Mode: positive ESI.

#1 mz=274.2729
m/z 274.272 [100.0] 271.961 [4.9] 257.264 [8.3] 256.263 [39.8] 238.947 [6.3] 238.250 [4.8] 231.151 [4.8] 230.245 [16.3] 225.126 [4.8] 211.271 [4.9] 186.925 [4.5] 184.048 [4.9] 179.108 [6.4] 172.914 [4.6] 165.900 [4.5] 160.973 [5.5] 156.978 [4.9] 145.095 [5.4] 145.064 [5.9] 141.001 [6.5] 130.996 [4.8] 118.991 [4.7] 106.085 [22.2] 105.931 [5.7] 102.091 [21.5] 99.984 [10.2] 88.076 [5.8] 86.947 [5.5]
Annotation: The ion is C16H36NO2+. RT = 4.2 min

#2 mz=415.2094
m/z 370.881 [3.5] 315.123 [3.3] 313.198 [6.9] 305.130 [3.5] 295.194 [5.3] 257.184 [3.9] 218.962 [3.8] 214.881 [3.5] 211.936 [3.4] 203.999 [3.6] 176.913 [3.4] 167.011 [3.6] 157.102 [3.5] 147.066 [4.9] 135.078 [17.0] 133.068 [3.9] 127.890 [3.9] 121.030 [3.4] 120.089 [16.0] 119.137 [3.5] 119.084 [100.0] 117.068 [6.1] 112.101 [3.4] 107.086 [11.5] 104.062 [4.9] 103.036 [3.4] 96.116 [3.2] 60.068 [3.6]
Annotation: C24H31O6+; most likely C24H30O6 as [M+H]+. No structure assigned. A better scan would help confirm this. RT = 5.0 min.
Peaks:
147.066 C6H11O4+
119.084 C9H11+
107.086 C8H11+

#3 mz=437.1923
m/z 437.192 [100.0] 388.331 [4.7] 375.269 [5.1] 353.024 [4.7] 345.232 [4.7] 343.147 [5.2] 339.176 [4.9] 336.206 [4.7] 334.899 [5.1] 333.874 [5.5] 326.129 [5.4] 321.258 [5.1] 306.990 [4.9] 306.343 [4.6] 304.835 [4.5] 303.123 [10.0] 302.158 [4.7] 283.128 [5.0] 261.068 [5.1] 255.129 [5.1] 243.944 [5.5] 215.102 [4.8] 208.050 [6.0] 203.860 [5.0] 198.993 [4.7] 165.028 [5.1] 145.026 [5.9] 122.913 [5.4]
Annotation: Best ion formula, uncertain: C24H30NaO6+. RT = 5.0 min

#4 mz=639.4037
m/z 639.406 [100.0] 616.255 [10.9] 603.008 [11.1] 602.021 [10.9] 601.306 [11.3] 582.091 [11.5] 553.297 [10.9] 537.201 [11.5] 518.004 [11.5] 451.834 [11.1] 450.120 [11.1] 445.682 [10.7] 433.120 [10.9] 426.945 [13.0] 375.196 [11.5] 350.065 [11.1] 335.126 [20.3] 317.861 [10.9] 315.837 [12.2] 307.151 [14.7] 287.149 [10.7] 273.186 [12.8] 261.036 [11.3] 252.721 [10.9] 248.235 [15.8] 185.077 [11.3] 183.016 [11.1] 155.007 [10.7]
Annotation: Best ion formula, uncertain: C33H60NaO10+. A better scan would help confirm this. Much of the strong signal is not assigned to this ion. RT = 6.8 min

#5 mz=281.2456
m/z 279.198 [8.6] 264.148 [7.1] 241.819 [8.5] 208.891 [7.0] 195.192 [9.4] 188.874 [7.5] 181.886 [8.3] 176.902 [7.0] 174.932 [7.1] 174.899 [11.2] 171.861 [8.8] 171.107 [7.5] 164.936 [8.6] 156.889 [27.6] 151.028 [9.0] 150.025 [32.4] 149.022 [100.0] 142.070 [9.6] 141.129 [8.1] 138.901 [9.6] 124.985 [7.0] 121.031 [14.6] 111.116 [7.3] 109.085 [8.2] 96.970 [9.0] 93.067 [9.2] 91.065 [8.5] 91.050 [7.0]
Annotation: Best ion formula, uncertain: C18H33O2+. A better scan would help confirm this. Much of the strong signal is not assigned to this ion. RT = 7.2 min

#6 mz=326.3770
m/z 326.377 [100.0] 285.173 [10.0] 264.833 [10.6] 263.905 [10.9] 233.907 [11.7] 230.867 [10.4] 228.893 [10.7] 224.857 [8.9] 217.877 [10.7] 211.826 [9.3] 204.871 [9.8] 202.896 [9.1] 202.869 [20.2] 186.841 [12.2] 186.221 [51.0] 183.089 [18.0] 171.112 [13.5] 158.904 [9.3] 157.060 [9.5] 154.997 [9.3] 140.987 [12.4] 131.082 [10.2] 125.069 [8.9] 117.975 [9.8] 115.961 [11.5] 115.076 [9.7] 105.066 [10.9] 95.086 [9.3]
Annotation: Best ion formula, uncertain: C22H48N+. Much of the strong signal is not assigned to this ion. RT = 7.8 min

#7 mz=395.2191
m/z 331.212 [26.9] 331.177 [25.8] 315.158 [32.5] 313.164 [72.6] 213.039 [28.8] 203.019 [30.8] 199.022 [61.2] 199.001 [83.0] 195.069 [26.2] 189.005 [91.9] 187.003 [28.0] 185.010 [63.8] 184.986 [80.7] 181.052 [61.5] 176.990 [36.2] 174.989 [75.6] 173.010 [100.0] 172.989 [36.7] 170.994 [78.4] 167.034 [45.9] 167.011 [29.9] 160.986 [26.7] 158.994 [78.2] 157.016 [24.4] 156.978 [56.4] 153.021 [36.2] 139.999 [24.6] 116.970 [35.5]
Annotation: Reads as metal adduct ion. A better scan would help confirm this. RT = 9.1 min

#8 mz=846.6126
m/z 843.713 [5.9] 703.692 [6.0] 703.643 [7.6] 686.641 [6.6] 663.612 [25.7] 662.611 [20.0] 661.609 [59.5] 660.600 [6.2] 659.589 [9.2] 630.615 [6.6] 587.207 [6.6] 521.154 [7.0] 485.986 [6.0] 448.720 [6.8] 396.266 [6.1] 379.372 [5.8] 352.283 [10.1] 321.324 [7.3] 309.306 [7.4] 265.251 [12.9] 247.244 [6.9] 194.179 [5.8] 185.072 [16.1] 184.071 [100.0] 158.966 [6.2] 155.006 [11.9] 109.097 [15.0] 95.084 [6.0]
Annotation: Probably PS 40:1, C46H88NO10P, as [M+H]+. A better scan would help confirm this. RT = 12.1 min.
Peaks:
703.643 C42H87O7+
686.641 C45H84NO3+
661.609 C43H81O4+
660.600 C39H83NO4P+
630.615 C42H80NO2+
352.283 C21H38NO3+
265.251 C18H33O+

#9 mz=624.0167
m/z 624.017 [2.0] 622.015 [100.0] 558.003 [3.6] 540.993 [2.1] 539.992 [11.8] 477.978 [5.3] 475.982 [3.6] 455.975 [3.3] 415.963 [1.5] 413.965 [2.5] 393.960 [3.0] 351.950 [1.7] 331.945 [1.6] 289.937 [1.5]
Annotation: Reads as inorganic or metal-containing ion. RT = 12.7 min

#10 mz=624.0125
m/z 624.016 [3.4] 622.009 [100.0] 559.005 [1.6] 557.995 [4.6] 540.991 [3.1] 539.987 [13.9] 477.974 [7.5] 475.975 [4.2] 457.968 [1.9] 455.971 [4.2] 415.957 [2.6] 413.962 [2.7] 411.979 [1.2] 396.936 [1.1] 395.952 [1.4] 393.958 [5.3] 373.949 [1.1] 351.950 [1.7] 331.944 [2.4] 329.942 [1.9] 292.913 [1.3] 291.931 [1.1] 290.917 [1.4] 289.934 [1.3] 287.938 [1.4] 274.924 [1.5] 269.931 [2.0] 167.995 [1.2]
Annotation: Reads as inorganic or metal-containing ion. RT = 13.4 min

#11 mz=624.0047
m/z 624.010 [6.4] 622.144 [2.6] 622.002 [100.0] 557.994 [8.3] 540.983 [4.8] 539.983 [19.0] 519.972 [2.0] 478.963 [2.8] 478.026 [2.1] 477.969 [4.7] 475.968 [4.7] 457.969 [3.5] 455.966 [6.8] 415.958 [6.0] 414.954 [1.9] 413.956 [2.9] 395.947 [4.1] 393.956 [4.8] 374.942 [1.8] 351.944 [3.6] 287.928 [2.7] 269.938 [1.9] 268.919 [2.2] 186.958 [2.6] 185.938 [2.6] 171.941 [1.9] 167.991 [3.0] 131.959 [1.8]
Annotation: Reads as inorganic or metal-containing ion. RT = 14.0 min

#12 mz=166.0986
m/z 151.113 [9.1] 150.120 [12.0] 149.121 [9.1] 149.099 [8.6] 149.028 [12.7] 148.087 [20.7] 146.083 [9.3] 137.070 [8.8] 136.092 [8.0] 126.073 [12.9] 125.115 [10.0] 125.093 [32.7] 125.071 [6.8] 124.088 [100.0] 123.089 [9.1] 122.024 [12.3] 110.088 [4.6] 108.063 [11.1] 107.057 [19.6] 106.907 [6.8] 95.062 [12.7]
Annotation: Best ion formula, uncertain: C8H12N3O+. A better scan would help confirm this. RT = 16.2 min

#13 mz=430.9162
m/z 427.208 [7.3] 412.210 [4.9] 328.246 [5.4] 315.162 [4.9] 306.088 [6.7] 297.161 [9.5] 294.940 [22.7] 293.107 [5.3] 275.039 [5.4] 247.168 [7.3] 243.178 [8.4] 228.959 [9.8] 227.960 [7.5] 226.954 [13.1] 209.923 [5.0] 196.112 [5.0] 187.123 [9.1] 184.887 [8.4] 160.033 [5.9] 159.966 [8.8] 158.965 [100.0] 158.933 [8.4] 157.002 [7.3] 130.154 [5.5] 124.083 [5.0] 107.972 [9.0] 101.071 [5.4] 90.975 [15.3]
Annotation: Reads as inorganic or metal-containing ion. A better scan would help confirm this. RT = 16.2 min

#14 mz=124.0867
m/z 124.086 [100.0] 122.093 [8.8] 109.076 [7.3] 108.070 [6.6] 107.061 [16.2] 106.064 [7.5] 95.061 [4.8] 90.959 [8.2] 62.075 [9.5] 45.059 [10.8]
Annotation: C6H10N3+; most likely C6H9N3 as [M+H]+. No structure assigned. RT = 16.2 min

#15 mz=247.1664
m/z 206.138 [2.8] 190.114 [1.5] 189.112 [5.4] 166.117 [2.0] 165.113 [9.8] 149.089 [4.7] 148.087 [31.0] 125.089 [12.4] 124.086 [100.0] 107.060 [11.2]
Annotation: Best ion formula, uncertain: C12H19N6+. RT = 16.3 min.
Peaks:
189.112 C10H13N4+ loss of C2H6N2
165.113 C8H13N4+ loss of C4H6N2
148.087 C8H10N3+ loss of C4H9N3
124.086 C6H10N3+
107.060 C6H7N2+

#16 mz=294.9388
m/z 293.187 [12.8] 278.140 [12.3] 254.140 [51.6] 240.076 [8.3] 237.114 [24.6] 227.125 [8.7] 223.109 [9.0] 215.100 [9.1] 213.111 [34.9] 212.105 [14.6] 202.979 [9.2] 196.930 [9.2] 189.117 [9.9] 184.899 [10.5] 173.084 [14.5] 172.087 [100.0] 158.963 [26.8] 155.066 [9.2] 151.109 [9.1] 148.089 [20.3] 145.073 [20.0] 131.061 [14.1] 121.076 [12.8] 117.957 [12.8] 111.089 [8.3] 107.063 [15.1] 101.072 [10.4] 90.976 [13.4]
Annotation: Reads as inorganic or metal-containing ion. A better scan would help confirm this. RT = 16.3 min

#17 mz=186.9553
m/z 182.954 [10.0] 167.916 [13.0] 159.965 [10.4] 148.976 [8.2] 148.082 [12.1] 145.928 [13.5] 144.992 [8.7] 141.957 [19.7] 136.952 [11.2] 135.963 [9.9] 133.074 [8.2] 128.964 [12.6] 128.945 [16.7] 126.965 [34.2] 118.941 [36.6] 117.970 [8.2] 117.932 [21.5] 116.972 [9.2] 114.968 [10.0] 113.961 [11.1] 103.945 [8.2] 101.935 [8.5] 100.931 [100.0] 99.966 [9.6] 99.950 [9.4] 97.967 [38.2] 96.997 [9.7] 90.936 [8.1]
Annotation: Reads as inorganic or metal-containing ion. A better scan would help confirm this. RT = 16.6 min

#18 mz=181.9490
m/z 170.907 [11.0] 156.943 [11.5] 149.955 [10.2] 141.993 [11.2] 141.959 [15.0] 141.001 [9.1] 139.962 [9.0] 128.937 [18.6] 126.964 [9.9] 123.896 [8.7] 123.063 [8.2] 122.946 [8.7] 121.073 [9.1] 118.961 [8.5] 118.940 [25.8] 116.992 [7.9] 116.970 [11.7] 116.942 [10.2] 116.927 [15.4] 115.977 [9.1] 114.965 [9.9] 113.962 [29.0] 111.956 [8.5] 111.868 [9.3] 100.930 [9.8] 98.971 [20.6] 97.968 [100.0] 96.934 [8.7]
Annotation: Reads as inorganic or metal-containing ion. A better scan would help confirm this. RT = 16.7 min

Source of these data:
MS platform: maXis
Sample metadata: run type: blank; method: organic extract, maXis
Project: Human dataset
